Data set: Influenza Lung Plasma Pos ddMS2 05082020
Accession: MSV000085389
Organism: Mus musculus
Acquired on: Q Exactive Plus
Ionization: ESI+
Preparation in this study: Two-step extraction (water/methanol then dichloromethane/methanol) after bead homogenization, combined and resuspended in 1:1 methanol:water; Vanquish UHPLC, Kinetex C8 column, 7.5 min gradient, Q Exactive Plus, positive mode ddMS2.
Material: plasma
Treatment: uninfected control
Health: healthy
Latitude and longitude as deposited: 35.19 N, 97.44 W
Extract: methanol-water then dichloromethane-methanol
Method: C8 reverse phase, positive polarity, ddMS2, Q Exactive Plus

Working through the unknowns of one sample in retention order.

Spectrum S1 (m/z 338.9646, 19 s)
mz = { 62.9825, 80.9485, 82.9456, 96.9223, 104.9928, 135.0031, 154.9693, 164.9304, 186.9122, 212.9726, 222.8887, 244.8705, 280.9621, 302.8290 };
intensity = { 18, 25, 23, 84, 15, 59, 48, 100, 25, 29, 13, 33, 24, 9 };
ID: Reads as inorganic or metal-containing ion.

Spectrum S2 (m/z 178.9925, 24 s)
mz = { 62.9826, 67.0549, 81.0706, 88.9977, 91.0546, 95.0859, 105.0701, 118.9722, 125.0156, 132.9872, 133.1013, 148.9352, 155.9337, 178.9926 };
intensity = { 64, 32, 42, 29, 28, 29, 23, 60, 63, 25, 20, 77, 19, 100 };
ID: Losses from the precursor: CH2O2 to 132.9872, C2H4O2 to 118.9722.

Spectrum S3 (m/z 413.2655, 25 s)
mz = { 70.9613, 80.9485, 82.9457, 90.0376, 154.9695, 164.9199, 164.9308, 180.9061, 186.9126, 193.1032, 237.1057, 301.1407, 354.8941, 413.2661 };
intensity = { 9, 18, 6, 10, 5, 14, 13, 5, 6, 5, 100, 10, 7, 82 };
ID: Composition C24H38NaO4+; not identified further. This scan alone may not settle the call.

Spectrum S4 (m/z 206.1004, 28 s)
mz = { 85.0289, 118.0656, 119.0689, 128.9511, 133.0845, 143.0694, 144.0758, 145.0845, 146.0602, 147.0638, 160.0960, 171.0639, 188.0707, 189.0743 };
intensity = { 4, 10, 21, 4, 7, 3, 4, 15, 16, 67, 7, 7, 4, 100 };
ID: Composition C11H13N2O2+; not identified further. The selected precursor is its M+1 isotope peak.

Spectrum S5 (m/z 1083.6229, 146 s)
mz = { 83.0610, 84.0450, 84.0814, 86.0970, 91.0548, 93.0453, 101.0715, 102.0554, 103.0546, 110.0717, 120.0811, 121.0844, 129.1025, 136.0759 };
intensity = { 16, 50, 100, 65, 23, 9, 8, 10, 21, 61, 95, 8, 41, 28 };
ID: Low-mass fragments fit 120.0811 C8H10N+, 110.0717 C5H8N3+, 103.0546 C8H7+, 102.0554 C4H8NO2+, 101.0715 C4H9N2O+, 93.0453 C5H5N2+, 91.0548 C7H7+, 86.0970 C5H12N+, 84.0814 C5H10N+, 84.0450 C4H6NO+, 83.0610 C4H7N2+.

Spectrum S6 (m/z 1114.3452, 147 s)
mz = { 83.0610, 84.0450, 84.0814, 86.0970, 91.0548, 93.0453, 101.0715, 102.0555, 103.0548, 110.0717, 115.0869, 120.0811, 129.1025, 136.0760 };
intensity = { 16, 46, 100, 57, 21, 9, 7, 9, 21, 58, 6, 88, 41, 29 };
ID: Low-mass fragments fit 120.0811 C8H10N+, 115.0869 C5H11N2O+, 110.0717 C5H8N3+, 103.0548 C8H7+, 102.0555 C4H8NO2+, 101.0715 C4H9N2O+, 93.0453 C5H5N2+, 91.0548 C7H7+, 86.0970 C5H12N+, 84.0814 C5H10N+, 84.0450 C4H6NO+, 83.0610 C4H7N2+.

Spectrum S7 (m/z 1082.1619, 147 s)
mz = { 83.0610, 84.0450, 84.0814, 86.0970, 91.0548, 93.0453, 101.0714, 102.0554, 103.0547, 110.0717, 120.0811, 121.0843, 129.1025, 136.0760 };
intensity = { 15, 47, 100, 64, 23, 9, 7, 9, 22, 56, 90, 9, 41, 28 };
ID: Low-mass fragments fit 120.0811 C8H10N+, 110.0717 C5H8N3+, 103.0547 C8H7+, 102.0554 C4H8NO2+, 101.0714 C4H9N2O+, 93.0453 C5H5N2+, 91.0548 C7H7+, 86.0970 C5H12N+, 84.0814 C5H10N+, 84.0450 C4H6NO+, 83.0610 C4H7N2+.

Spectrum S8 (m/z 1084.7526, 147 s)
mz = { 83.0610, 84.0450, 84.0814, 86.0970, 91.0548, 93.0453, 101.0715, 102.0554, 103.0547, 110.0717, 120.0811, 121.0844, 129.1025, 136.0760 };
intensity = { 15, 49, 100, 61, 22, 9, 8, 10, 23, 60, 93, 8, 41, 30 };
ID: Low-mass fragments fit 120.0811 C8H10N+, 110.0717 C5H8N3+, 103.0547 C8H7+, 102.0554 C4H8NO2+, 101.0715 C4H9N2O+, 93.0453 C5H5N2+, 91.0548 C7H7+, 86.0970 C5H12N+, 84.0814 C5H10N+, 84.0450 C4H6NO+, 83.0610 C4H7N2+.

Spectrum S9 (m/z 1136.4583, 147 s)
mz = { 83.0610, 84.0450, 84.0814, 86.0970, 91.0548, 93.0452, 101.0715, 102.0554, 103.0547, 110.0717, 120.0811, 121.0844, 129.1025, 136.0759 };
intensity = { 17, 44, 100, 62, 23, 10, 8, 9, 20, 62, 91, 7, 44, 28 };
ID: Low-mass fragments fit 120.0811 C8H10N+, 110.0717 C5H8N3+, 103.0547 C8H7+, 102.0554 C4H8NO2+, 101.0715 C4H9N2O+, 93.0452 C5H5N2+, 91.0548 C7H7+, 86.0970 C5H12N+, 84.0814 C5H10N+, 84.0450 C4H6NO+, 83.0610 C4H7N2+.

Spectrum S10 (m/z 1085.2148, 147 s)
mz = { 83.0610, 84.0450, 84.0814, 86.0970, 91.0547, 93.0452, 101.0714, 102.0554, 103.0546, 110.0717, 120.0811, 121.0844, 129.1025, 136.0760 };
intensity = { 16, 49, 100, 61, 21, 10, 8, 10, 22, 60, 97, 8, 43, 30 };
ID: Low-mass fragments fit 120.0811 C8H10N+, 110.0717 C5H8N3+, 103.0546 C8H7+, 102.0554 C4H8NO2+, 101.0714 C4H9N2O+, 93.0452 C5H5N2+, 91.0547 C7H7+, 86.0970 C5H12N+, 84.0814 C5H10N+, 84.0450 C4H6NO+, 83.0610 C4H7N2+.

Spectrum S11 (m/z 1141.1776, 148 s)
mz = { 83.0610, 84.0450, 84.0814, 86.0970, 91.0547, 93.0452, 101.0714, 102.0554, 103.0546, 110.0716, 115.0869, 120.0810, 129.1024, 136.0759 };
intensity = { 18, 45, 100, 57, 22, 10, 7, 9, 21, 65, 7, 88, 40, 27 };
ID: Low-mass fragments fit 120.0810 C8H10N+, 115.0869 C5H11N2O+, 110.0716 C5H8N3+, 103.0546 C8H7+, 102.0554 C4H8NO2+, 101.0714 C4H9N2O+, 93.0452 C5H5N2+, 91.0547 C7H7+, 86.0970 C5H12N+, 84.0814 C5H10N+, 84.0450 C4H6NO+, 83.0610 C4H7N2+.

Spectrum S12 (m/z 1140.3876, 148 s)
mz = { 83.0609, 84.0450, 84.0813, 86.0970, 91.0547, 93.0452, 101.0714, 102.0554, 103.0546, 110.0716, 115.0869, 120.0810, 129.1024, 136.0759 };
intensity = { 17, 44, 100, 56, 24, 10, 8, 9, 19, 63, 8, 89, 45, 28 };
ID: Low-mass fragments fit 120.0810 C8H10N+, 115.0869 C5H11N2O+, 110.0716 C5H8N3+, 103.0546 C8H7+, 102.0554 C4H8NO2+, 101.0714 C4H9N2O+, 93.0452 C5H5N2+, 91.0547 C7H7+, 86.0970 C5H12N+, 84.0813 C5H10N+, 84.0450 C4H6NO+, 83.0609 C4H7N2+.

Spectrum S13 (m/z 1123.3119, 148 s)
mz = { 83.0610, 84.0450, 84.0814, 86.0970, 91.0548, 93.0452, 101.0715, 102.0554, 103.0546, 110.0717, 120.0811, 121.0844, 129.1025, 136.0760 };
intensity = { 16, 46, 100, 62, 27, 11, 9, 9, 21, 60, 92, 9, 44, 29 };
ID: Low-mass fragments fit 120.0811 C8H10N+, 110.0717 C5H8N3+, 103.0546 C8H7+, 102.0554 C4H8NO2+, 101.0715 C4H9N2O+, 93.0452 C5H5N2+, 91.0548 C7H7+, 86.0970 C5H12N+, 84.0814 C5H10N+, 84.0450 C4H6NO+, 83.0610 C4H7N2+.

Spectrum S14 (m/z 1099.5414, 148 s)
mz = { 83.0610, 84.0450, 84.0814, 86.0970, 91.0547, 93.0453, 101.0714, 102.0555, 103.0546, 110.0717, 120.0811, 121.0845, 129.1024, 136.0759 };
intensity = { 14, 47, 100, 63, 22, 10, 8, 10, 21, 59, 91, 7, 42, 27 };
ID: Low-mass fragments fit 120.0811 C8H10N+, 110.0717 C5H8N3+, 103.0546 C8H7+, 102.0555 C4H8NO2+, 101.0714 C4H9N2O+, 93.0453 C5H5N2+, 91.0547 C7H7+, 86.0970 C5H12N+, 84.0814 C5H10N+, 84.0450 C4H6NO+, 83.0610 C4H7N2+.

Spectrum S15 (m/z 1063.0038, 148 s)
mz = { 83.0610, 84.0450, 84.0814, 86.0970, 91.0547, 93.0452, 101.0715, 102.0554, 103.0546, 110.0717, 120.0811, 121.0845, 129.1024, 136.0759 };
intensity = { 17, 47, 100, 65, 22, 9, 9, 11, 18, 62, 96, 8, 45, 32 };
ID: Low-mass fragments fit 120.0811 C8H10N+, 110.0717 C5H8N3+, 103.0546 C8H7+, 102.0554 C4H8NO2+, 101.0715 C4H9N2O+, 93.0452 C5H5N2+, 91.0547 C7H7+, 86.0970 C5H12N+, 84.0814 C5H10N+, 84.0450 C4H6NO+, 83.0610 C4H7N2+.

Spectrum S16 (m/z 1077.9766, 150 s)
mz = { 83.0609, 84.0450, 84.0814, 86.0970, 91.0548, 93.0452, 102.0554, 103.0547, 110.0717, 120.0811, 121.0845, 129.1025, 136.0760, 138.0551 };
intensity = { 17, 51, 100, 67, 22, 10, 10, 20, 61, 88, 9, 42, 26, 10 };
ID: Low-mass fragments fit 120.0811 C8H10N+, 110.0717 C5H8N3+, 103.0547 C8H7+, 102.0554 C4H8NO2+, 93.0452 C5H5N2+, 91.0548 C7H7+, 86.0970 C5H12N+, 84.0814 C5H10N+, 84.0450 C4H6NO+, 83.0609 C4H7N2+.

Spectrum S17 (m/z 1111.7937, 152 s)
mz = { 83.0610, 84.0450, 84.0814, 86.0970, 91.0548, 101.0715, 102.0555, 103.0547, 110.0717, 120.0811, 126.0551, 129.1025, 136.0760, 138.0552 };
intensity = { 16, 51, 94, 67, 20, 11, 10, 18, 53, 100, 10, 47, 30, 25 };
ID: Low-mass fragments fit 120.0811 C8H10N+, 110.0717 C5H8N3+, 103.0547 C8H7+, 102.0555 C4H8NO2+, 101.0715 C4H9N2O+, 91.0548 C7H7+, 86.0970 C5H12N+, 84.0814 C5H10N+, 84.0450 C4H6NO+, 83.0610 C4H7N2+.

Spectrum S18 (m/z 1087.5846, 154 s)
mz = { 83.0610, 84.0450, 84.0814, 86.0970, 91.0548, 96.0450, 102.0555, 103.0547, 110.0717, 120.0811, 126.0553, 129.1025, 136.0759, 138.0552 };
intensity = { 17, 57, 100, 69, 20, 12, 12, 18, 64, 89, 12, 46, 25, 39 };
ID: Low-mass fragments fit 120.0811 C8H10N+, 110.0717 C5H8N3+, 103.0547 C8H7+, 102.0555 C4H8NO2+, 96.0450 C5H6NO+, 91.0548 C7H7+, 86.0970 C5H12N+, 84.0814 C5H10N+, 84.0450 C4H6NO+, 83.0610 C4H7N2+.

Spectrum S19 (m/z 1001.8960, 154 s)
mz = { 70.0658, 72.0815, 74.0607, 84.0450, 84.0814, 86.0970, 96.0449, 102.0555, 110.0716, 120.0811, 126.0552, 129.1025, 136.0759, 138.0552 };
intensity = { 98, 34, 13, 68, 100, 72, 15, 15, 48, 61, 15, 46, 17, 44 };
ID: Low-mass fragments fit 120.0811 C8H10N+, 110.0716 C5H8N3+, 102.0555 C4H8NO2+, 96.0449 C5H6NO+, 86.0970 C5H12N+, 84.0814 C5H10N+, 84.0450 C4H6NO+, 74.0607 C3H8NO+, 72.0815 C4H10N+, 70.0658 C4H8N+.

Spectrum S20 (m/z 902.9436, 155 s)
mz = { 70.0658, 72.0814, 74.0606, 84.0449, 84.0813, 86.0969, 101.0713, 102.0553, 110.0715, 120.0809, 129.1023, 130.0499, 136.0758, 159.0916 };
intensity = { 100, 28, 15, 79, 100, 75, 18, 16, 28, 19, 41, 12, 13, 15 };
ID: Low-mass fragments fit 159.0916 C10H11N2+, 130.0499 C5H8NO3+, 120.0809 C8H10N+, 110.0715 C5H8N3+, 102.0553 C4H8NO2+, 101.0713 C4H9N2O+, 86.0969 C5H12N+, 84.0813 C5H10N+, 84.0449 C4H6NO+, 74.0606 C3H8NO+, 72.0814 C4H10N+, 70.0658 C4H8N+.

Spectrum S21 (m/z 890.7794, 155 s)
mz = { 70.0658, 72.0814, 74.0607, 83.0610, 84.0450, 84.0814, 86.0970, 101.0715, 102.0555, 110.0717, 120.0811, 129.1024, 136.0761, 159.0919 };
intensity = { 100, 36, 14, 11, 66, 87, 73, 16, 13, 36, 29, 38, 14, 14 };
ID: Low-mass fragments fit 159.0919 C10H11N2+, 136.0761 C8H10NO+, 120.0811 C8H10N+, 110.0717 C5H8N3+, 102.0555 C4H8NO2+, 101.0715 C4H9N2O+, 86.0970 C5H12N+, 84.0814 C5H10N+, 84.0450 C4H6NO+, 83.0610 C4H7N2+, 74.0607 C3H8NO+, 72.0814 C4H10N+, 70.0658 C4H8N+.

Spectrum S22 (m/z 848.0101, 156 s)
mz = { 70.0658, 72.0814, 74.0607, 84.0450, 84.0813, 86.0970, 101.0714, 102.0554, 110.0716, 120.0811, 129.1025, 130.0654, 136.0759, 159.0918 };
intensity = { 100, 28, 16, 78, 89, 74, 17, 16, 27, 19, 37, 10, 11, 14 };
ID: Low-mass fragments fit 159.0918 C10H11N2+, 130.0654 C9H8N+, 120.0811 C8H10N+, 110.0716 C5H8N3+, 102.0554 C4H8NO2+, 101.0714 C4H9N2O+, 86.0970 C5H12N+, 84.0813 C5H10N+, 84.0450 C4H6NO+, 74.0607 C3H8NO+, 72.0814 C4H10N+, 70.0658 C4H8N+.

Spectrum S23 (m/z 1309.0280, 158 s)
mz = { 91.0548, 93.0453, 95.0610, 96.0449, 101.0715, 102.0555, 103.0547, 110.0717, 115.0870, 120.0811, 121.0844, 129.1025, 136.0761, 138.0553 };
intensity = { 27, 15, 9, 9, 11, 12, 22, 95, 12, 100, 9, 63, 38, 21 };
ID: Low-mass fragments fit 120.0811 C8H10N+, 115.0870 C5H11N2O+, 110.0717 C5H8N3+, 103.0547 C8H7+, 102.0555 C4H8NO2+, 101.0715 C4H9N2O+, 96.0449 C5H6NO+, 95.0610 C5H7N2+, 93.0453 C5H5N2+, 91.0548 C7H7+.

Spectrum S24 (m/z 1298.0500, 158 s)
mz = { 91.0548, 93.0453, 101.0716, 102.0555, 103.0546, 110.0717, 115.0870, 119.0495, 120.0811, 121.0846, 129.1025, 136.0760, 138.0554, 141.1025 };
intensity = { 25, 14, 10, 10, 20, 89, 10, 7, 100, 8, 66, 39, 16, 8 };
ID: Low-mass fragments fit 138.0554 C7H8NO2+, 120.0811 C8H10N+, 115.0870 C5H11N2O+, 110.0717 C5H8N3+, 103.0546 C8H7+, 102.0555 C4H8NO2+, 101.0716 C4H9N2O+, 93.0453 C5H5N2+, 91.0548 C7H7+.

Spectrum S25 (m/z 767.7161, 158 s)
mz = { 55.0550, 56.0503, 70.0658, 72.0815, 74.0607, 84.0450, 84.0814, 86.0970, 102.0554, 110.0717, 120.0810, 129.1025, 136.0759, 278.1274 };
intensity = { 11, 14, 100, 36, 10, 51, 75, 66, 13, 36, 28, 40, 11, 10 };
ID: Low-mass fragments fit 120.0810 C8H10N+, 110.0717 C5H8N3+, 102.0554 C4H8NO2+, 86.0970 C5H12N+, 84.0814 C5H10N+, 84.0450 C4H6NO+, 74.0607 C3H8NO+, 72.0815 C4H10N+, 70.0658 C4H8N+, 56.0503 C3H6N+, 55.0550 C4H7+.

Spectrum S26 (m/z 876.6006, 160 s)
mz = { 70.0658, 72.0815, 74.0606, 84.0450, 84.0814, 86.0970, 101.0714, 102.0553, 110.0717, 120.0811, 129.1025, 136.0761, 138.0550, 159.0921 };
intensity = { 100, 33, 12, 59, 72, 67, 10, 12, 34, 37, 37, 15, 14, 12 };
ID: Low-mass fragments fit 159.0921 C10H11N2+, 120.0811 C8H10N+, 110.0717 C5H8N3+, 102.0553 C4H8NO2+, 101.0714 C4H9N2O+, 86.0970 C5H12N+, 84.0814 C5H10N+, 84.0450 C4H6NO+, 74.0606 C3H8NO+, 72.0815 C4H10N+, 70.0658 C4H8N+.

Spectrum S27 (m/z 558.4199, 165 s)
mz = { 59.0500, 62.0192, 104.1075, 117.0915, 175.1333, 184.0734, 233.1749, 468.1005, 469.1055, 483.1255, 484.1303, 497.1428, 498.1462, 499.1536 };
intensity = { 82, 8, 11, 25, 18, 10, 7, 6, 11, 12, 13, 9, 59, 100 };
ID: Ion formula probably C27H60NO10+.

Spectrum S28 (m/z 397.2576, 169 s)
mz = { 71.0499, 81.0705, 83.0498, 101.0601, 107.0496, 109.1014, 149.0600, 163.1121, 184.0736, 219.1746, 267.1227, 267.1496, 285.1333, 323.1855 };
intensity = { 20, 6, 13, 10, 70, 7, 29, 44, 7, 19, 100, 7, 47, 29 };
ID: Tentatively CC(C)(C)c1cc(CCC(=O)OCC(CO)(CO)CO)cc(C(C)(C)C)c1O (C22H36O6, [M+H]+).
Ranked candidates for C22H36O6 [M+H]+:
CC(C)(C)c1cc(CCC(=O)OCC(CO)(CO)CO)cc(C(C)(C)C)c1O 69%
CC(C)(C)c1cc(CCC(=O)C(O)C(CO)(CO)CO)cc(C(C)(C)C)c1O 3%
other 28%
Fragment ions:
323.1855 C18H27O5+ (loss of C4H10O)
285.1333 C14H21O6+
267.1227 C14H19O5+
219.1746 C15H23O+
163.1121 C11H15O+
149.0600 C9H9O2+
109.1014 C8H13+
107.0496 C7H7O+
101.0601 C5H9O2+
83.0498 C5H7O+
81.0705 C6H9+
71.0499 C4H7O+

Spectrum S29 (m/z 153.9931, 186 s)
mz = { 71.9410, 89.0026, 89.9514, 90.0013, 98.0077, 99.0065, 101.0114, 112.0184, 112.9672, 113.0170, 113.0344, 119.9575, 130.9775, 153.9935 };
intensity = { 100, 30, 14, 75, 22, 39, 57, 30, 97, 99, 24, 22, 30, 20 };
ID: Not annotated.
